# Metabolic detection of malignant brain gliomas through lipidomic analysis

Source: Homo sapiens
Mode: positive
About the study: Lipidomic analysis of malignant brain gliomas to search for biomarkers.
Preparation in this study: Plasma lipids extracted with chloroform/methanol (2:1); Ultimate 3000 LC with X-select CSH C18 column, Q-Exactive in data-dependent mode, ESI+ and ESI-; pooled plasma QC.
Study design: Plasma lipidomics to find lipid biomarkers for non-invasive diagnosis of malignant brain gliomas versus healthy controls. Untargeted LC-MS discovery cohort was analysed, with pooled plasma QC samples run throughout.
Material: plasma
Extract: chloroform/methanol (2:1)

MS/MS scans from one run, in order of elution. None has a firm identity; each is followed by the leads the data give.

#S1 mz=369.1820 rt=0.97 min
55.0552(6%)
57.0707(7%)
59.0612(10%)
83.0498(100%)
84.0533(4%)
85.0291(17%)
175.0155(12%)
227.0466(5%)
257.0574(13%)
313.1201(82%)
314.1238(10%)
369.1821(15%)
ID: Formula candidates: C21H25N2O4+ 0.14. Mass differences fit C4H8 to 313.1201. By mass alone: 85.0291 C4H5O2+, 59.0612 C2H7N2+, 57.0707 C4H9+, 55.0552 C4H7+.

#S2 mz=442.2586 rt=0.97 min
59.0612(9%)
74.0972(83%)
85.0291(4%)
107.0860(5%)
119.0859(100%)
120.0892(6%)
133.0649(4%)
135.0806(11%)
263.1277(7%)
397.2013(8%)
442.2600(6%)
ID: Formula candidates: C26H36NO5+ 0.60. By mass alone: 119.0859 C9H11+, 74.0972 C4H12N+.

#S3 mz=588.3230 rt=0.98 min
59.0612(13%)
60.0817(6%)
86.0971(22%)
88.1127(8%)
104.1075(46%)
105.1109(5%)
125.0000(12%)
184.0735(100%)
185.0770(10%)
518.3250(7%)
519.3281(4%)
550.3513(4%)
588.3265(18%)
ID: By mass alone: 104.1075 C5H14NO+, 88.1127 C5H14N+, 86.0971 C5H12N+, 60.0817 C3H10N+, 59.0612 C2H7N2+.

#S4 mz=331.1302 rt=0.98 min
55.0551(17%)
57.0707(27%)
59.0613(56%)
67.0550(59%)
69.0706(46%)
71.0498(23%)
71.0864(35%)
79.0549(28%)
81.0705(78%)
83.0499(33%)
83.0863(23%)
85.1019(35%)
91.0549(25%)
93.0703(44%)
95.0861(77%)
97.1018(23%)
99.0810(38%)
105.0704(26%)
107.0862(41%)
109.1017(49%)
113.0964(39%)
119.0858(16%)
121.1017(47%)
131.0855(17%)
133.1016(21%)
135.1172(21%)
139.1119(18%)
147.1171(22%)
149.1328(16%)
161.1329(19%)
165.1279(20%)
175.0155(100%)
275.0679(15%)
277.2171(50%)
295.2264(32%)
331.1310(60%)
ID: Formula candidates: C15H24O6P+ 0.32. Mass differences fit C4H8 to 275.0679. By mass alone: 109.1017 C8H13+, 95.0861 C7H11+, 81.0705 C6H9+, 67.0550 C5H7+, 59.0613 C2H7N2+.

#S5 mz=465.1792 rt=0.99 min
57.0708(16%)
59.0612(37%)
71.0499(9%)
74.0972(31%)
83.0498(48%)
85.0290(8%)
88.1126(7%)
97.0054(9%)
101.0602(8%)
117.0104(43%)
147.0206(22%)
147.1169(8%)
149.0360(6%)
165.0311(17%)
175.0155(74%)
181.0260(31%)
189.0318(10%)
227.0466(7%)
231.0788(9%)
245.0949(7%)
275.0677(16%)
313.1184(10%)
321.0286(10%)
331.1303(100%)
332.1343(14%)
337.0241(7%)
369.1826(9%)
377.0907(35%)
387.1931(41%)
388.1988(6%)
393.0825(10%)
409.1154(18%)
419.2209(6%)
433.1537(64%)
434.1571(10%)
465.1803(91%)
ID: Mass differences fit CH4O to 433.1537. By mass alone: 88.1126 C5H14N+, 85.0290 C4H5O2+, 74.0972 C4H12N+, 59.0612 C2H7N2+, 57.0708 C4H9+.

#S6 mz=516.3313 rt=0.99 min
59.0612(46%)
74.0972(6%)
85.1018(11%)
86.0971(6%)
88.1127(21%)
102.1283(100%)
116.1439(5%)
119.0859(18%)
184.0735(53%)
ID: By mass alone: 119.0859 C9H11+, 102.1283 C6H16N+, 88.1127 C5H14N+, 85.1018 C6H13+, 59.0612 C2H7N2+.

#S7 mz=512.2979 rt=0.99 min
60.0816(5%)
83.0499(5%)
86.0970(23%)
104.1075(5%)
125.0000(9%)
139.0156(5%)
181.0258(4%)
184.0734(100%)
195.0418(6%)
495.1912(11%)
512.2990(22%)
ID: A weak lead: LPC 15:1;O2 or its isomer PC O-15:1;O2, C23H46NO9P, [M+H]+.

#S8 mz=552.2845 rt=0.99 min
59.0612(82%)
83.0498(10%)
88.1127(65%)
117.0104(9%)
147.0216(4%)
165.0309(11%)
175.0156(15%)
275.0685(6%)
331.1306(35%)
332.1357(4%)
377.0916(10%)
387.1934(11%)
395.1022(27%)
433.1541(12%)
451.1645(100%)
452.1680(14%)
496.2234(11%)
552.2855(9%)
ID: Mass differences fit C4H8 to 496.2234. By mass alone: 88.1127 C5H14N+, 59.0612 C2H7N2+.

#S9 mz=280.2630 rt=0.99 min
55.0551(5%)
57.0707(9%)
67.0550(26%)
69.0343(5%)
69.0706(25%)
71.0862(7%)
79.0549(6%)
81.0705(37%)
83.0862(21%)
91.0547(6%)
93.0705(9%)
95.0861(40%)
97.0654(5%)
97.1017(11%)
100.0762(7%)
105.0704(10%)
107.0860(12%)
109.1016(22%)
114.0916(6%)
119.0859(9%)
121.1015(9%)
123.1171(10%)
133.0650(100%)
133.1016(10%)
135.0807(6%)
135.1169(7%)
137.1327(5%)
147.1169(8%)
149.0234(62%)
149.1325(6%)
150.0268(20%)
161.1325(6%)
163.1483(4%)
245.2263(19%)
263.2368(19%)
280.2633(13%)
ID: Ion formula C18H34NO+; adduct and structure open. A better scan would help confirm this.

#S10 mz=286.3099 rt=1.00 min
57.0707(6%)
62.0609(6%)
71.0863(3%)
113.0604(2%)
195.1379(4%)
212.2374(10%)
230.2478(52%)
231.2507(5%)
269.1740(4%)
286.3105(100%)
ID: Likely formula C18H39NO ([M+H]+, ion C18H40NO+).

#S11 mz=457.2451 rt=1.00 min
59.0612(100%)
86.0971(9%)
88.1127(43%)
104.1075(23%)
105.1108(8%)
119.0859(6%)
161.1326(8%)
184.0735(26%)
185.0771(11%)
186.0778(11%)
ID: Formula candidates: C22H38N2O6P+ 0.20. By mass alone: 161.1326 C12H17+, 104.1075 C5H14NO+, 88.1127 C5H14N+, 86.0971 C5H12N+, 59.0612 C2H7N2+.

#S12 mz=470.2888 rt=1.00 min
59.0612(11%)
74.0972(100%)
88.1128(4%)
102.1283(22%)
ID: By mass alone: 102.1283 C6H16N+, 74.0972 C4H12N+, 59.0612 C2H7N2+.

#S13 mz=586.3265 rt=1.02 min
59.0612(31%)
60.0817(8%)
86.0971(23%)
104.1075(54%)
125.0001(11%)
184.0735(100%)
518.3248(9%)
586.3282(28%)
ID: By mass alone: 104.1075 C5H14NO+, 86.0971 C5H12N+, 60.0817 C3H10N+, 59.0612 C2H7N2+.

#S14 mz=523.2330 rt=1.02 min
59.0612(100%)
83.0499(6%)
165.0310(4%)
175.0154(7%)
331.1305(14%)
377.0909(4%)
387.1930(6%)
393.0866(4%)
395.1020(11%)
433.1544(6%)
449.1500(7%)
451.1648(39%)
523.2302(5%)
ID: Tentative composition C22H41N2O8P2+. Another ion of the same compound would help confirm this.

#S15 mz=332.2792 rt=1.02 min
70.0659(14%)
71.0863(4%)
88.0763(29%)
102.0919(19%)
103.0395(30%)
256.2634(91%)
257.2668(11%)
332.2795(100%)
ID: Tentative composition C18H38NO4+.
